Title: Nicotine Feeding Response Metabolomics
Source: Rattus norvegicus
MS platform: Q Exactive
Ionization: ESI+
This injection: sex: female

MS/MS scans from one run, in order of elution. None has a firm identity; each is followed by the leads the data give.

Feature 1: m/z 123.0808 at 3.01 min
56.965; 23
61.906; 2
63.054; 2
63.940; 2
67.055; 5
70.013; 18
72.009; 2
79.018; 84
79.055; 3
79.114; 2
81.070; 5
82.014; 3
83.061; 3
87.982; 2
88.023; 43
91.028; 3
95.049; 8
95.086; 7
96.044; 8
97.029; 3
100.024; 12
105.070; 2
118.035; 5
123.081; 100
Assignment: C8H11O+; most likely C8H10O as [M+H]+. No structure assigned.

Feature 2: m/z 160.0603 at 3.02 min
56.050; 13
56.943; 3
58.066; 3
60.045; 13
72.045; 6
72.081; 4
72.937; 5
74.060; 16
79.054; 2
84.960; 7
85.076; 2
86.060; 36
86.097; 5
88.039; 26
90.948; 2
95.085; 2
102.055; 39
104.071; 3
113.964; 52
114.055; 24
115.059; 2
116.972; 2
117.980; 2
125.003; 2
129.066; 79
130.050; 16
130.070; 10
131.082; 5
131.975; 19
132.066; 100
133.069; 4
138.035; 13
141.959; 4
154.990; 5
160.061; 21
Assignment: Composition C6H10NO4+; not identified further. Confidence 0.98.
Fragment ions: 56.050 = C3H6N+ | 60.045 = C2H6NO+ | 72.045 = C3H6NO+ (C3H4O3 lost) | 72.081 = C4H10N+ (C2O4 lost) | 74.060 = C3H8NO+ (C3H2O3 lost) | 86.060 = C4H8NO+ (C2H2O3 lost) | 88.039 = C3H6NO2+ (C3H4O2 lost) | 102.055 = C4H8NO2+ (C2H2O2 lost) | 114.055 = C5H8NO2+ (CH2O2 lost) | 130.050 = C5H8NO3+ (CH2O lost) | 132.066 = C5H10NO3+ (CO lost) | 160.061 = C6H10NO4+ precursor
Candidates, with the chance of each: N-(2-hydroxyethyl)iminodiacetic acid, O=C(O)CN(CCO)CC(=O)O as [M+H-H2O]+: 0.26 | 2-(2-oxomorpholin-4-yl)acetic acid, O=C(O)CN1CCOC(=O)C1 as [M+H]+: 0.05 | not listed: 0.69

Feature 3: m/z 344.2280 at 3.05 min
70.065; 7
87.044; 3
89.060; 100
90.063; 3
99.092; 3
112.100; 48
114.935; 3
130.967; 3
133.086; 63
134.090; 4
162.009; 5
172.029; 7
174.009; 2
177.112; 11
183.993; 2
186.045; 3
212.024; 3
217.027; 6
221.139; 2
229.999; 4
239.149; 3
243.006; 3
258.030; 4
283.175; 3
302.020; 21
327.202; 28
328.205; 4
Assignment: [M+NH4]+ of C14H30O8, probably heptaethylene glycol, OCCOCCOCCOCCOCCOCCOCCO. Likely class: Organooxygen compounds. Confidence 0.90.
Fragment ions: 89.060 = C4H9O2+ from *CCOCCO | 133.086 = C6H13O3+ from *CCOCCOCCO | 177.112 = C8H17O4+ from *CCOCCOCCOCCO | 327.202 = C14H31O8+ (NH3 lost)
Candidates for C14H30O8 [M+NH4]+, with the chance of each: heptaethylene glycol, OCCOCCOCCOCCOCCOCCOCCO: 0.90 | not listed: 0.10

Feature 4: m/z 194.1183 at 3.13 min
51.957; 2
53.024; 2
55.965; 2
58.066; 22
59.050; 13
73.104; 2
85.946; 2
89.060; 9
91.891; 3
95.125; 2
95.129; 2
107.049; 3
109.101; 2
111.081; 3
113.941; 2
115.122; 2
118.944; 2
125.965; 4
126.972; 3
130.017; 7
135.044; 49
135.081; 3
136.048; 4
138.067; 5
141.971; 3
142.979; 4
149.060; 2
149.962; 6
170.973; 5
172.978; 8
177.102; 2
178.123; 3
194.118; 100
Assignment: Tentative composition C11H16NO2+. Confidence 0.66.
Fragment ions: 58.066 = C3H8N+ | 59.050 = C3H7O+ | 107.049 = C7H7O+ (C4H9NO lost) | 109.101 = C8H13+ (C3H3NO2 lost) | 111.081 = C7H11O+ (C4H5NO lost) | 135.044 = C8H7O2+ (C3H9N lost) | 135.081 = C9H11O+ (C2H5NO lost) | 149.060 = C9H9O2+ (C2H7N lost) | 194.118 = C11H16NO2+ precursor
Candidates for C11H16NO2 [M]+, with the chance of each: (3-carboxyphenyl)methyl-trimethylazanium, C[N+](C)(C)Cc1cccc(C(=O)O)c1: 0.46 | (4-carboxyphenyl)methyl-trimethylazanium, C[N+](C)(C)Cc1ccc(C(=O)O)cc1: 0.05 | not listed: 0.49

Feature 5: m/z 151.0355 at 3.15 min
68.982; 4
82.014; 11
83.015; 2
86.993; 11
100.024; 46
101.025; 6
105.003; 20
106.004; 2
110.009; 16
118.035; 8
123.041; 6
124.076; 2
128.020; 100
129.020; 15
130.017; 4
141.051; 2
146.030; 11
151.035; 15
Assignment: Probably not a sample metabolite as such: magnesium adduct ion, MgC5H7N2O2+. Confidence 0.79.

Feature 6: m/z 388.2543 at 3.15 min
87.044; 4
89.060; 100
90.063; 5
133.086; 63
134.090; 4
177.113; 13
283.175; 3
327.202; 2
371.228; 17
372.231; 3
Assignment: [M+NH4]+ of C16H34O9, probably Octaethylene glycol, OCCOCCOCCOCCOCCOCCOCCOCCO. Likely class: Organooxygen compounds. Confidence 0.90.
Fragment ions: 89.060 = C4H9O2+ from *CCOCCO | 133.086 = C6H13O3+ from *CCOCCOCCO | 177.113 = C8H17O4+ from *CCOCCOCCOCCO | 371.228 = C16H35O9+ (NH3 lost)
Candidates for C16H34O9 [M+NH4]+, with the chance of each: Octaethylene glycol, OCCOCCOCCOCCOCCOCCOCCOCCO: 0.90 | not listed: 0.10

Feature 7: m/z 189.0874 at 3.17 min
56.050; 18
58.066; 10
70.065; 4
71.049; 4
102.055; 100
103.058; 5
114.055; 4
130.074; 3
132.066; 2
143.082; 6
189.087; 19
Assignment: [M+H]+ of C7H12N2O4; best candidate, uncertain: 2-[3-(carboxymethyl)imidazolidin-1-yl]acetic acid, O=C(O)CN1CCN(CC(=O)O)C1. Likely class: Carboxylic acids and derivatives. Confidence 0.63.
Fragment ions: 56.050 = C3H6N+ | 58.066 = C3H8N+ | 71.049 = C4H7O+ | 102.055 = C4H8NO2+ (C3H5NO2 lost) | 143.082 = C6H11N2O2+ (CH2O2 lost) | 189.087 = C7H13N2O4+ precursor
Candidates for C7H12N2O4 [M+H]+, with the chance of each: 2-[3-(carboxymethyl)imidazolidin-1-yl]acetic acid, O=C(O)CN1CCN(CC(=O)O)C1: 0.63 | not listed: 0.37

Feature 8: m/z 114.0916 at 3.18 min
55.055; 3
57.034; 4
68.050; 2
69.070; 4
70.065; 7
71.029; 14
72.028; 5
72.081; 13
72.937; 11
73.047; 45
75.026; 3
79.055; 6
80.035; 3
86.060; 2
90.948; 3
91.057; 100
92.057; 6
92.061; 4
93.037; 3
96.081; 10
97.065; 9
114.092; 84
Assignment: C6H12NO+; most likely C6H11NO as [M+H]+. No structure assigned. Some main peaks are unassigned, so the spectrum may be mixed.

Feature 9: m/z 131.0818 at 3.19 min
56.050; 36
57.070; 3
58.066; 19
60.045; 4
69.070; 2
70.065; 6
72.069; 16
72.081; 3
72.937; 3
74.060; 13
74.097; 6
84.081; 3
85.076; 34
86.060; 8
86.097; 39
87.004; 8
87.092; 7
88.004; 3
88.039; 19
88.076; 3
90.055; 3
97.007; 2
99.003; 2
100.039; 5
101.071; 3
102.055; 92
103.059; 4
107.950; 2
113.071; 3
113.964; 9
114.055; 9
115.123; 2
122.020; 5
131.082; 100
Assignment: C5H11N2O2+; most likely C5H10N2O2 as [M+H]+. No structure assigned. Confidence 0.88.
Fragment ions: 56.050 = C3H6N+ (C2H5NO2 lost) | 58.066 = C3H8N+ (C2H3NO2 lost) | 60.045 = C2H6NO+ (C3H5NO lost) | 70.065 = C4H8N+ (CH3NO2 lost) | 74.060 = C3H8NO+ (C2H3NO lost) | 85.076 = C4H9N2+ (CH2O2 lost) | 86.060 = C4H8NO+ (CH3NO lost) | 87.092 = C4H11N2+ (CO2 lost) | 88.039 = C3H6NO2+ (C2H5N lost) | 100.039 = C4H6NO2+ (CH5N lost) | 102.055 = C4H8NO2+ (CH3N lost) | 114.055 = C5H8NO2+ (NH3 lost) | 131.082 = C5H11N2O2+ precursor
Candidates for C5H10N2O2 [M+H]+, with the chance of each: 2-imidazolidin-1-ylacetic acid, O=C(O)CN1CCNC1: 0.26 | not listed: 0.74

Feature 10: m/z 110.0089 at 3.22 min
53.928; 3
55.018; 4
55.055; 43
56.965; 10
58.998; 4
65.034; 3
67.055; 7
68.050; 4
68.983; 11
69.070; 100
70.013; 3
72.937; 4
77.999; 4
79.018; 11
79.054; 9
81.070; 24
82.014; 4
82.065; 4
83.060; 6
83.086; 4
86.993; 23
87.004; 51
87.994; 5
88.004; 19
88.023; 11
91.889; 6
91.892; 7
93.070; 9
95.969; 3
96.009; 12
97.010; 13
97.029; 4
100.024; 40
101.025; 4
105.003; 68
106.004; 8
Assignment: Probably not a sample metabolite as such: magnesium adduct ion, MgC3H4NO2+. A better scan would help confirm this. Confidence 0.87.

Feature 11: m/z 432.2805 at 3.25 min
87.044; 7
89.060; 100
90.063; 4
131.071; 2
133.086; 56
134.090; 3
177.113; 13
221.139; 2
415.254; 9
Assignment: [M+NH4]+ of C18H38O10, probably Nonaethylene glycol, OCCOCCOCCOCCOCCOCCOCCOCCOCCO. Likely class: Organooxygen compounds. Confidence 0.88.
Fragment ions: 87.044 = C4H7O2+ | 89.060 = C4H9O2+ from *CCOCCO | 133.086 = C6H13O3+ from *CCOCCOCCO | 177.113 = C8H17O4+ from *CCOCCOCCOCCO | 415.254 = C18H39O10+ (NH3 lost)
Candidates for C18H38O10 [M+NH4]+, with the chance of each: Nonaethylene glycol, OCCOCCOCCOCCOCCOCCOCCOCCOCCO: 0.88 | not listed: 0.12

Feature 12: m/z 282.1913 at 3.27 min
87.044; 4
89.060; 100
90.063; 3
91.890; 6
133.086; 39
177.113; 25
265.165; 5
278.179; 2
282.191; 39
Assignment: [M+NH4]+ of C12H24O6, probably 18-Crown-6, C1COCCOCCOCCOCCOCCO1. Confidence 0.79.
Fragment ions: 89.060 = C4H9O2+ | 133.086 = C6H13O3+ | 177.113 = C8H17O4+ | 265.165 = C12H25O6+ (NH3 lost) | 282.191 = C12H28NO6+ precursor
Candidates for C12H24O6 [M+NH4]+, with the chance of each: 18-Crown-6, C1COCCOCCOCCOCCOCCO1: 0.79 | not listed: 0.21

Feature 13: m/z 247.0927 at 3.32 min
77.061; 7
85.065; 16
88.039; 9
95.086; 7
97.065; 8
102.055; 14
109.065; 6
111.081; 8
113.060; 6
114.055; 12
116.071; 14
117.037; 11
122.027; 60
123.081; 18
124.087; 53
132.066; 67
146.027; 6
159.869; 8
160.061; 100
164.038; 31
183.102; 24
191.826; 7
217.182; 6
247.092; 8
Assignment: Tentative composition C9H15N2O6+. Likely class: Carboxylic acids and derivatives. Confidence 0.79.
Fragment ions: 85.065 = C5H9O+ | 88.039 = C3H6NO2+ | 95.086 = C7H11+ | 97.065 = C6H9O+ | 102.055 = C4H8NO2+ | 109.065 = C7H9O+ | 111.081 = C7H11O+ | 113.060 = C6H9O2+ | 114.055 = C5H8NO2+ | 116.071 = C5H10NO2+ | 123.081 = C8H11O+ | 132.066 = C5H10NO3+ | 160.061 = C6H10NO4+ (C3H5NO2 lost) | 247.092 = C9H15N2O6+ precursor
Candidates for C9H16N2O7 [M+H-H2O]+, with the chance of each: O=C(O)CN(CO)CCN(CC(=O)O)CC(=O)O: 0.21 | not listed: 0.79

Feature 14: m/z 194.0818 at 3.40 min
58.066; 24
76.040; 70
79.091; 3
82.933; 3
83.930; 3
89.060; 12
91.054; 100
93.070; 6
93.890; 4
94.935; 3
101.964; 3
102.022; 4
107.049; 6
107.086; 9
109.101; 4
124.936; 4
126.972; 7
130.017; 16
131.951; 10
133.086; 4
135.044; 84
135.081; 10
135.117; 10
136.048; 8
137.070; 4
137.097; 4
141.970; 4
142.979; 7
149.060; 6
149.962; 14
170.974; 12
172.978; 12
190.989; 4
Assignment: [M+H]+ of C10H11NO3, probably Phenylacetylglycine, O=C(O)CNC(=O)Cc1ccccc1. Confidence 0.72.
Fragment ions: 58.066 = C3H8N+ | 76.040 = C2H6NO2+ | 89.060 = C4H9O2+ | 91.054 = C7H7+ benzyl/tropylium | 93.070 = C7H9+ from *Cc1ccccc1 | 107.049 = C7H7O+ (C3H5NO2 lost) | 107.086 = C8H11+ (C2HNO3 lost) | 135.044 = C8H7O2+ (C2H5NO lost) | 135.081 = C9H11O+ (CHNO2 lost) | 149.060 = C9H9O2+ (CH3NO lost)
Candidates for C10H11NO3 [M+H]+, with the chance of each: Phenylacetylglycine, O=C(O)CNC(=O)Cc1ccccc1: 0.72 | not listed: 0.28

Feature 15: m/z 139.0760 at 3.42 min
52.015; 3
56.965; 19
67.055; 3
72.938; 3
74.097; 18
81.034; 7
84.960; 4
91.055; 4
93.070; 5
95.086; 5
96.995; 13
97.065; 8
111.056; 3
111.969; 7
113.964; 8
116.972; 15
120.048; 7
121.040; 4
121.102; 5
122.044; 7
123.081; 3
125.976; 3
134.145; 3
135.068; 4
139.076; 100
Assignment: Composition C8H11O2+; not identified further. Possibly formed in the source.

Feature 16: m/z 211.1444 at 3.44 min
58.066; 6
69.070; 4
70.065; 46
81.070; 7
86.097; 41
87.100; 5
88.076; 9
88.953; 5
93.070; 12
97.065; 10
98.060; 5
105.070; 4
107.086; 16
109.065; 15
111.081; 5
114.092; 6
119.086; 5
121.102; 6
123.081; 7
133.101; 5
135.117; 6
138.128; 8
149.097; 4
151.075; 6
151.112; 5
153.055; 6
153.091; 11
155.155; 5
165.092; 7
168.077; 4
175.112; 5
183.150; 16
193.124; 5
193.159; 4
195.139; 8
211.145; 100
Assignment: Likely Cyclo(proline-leucine), CC(C)CC1NC(=O)C2CCCN2C1=O or a close isomer (C11H18N2O2, [M+H]+). Likely class: Carboxylic acids and derivatives. Confidence 0.82.
Fragment ions: 58.066 = C3H8N+ | 69.070 = C5H9+ | 70.065 = C4H8N+ | 81.070 = C6H9+ | 86.097 = C5H12N+ | 88.076 = C4H10NO+ | 93.070 = C7H9+ | 97.065 = C6H9O+ | 98.060 = C5H8NO+ | 105.070 = C8H9+ | 107.086 = C8H11+ | 109.065 = C7H9O+ | 111.081 = C7H11O+ | 114.092 = C6H12NO+ (C5H7NO lost) | 119.086 = C9H11+ (C2H8N2O2 lost) | 121.102 = C9H13+ (C2H6N2O2 lost) | 123.081 = C8H11O+ (C3H8N2O lost) | 133.101 = C10H13+ (CH6N2O2 lost) | 135.117 = C10H15+ (CH4N2O2 lost) | 138.128 = C9H16N+ (C2H3NO2 lost) | 149.097 = C10H13O+ (CH6N2O lost) | 151.075 = C9H11O2+ (C2H8N2 lost) | 151.112 = C10H15O+ (CH4N2O lost) | 153.091 = C9H13O2+ (C2H6N2 lost) | 155.155 = C9H19N2+ (C2O2 lost) | 165.092 = C10H13O2+ (CH6N2 lost) | 183.150 = C10H19N2O+ (CO lost) | 211.145 = C11H19N2O2+ precursor
Candidates for C11H18N2O2 [M+H]+, with the chance of each: Cyclo(proline-leucine), CC(C)CC1NC(=O)C2CCCN2C1=O: 0.48 | not listed: 0.52
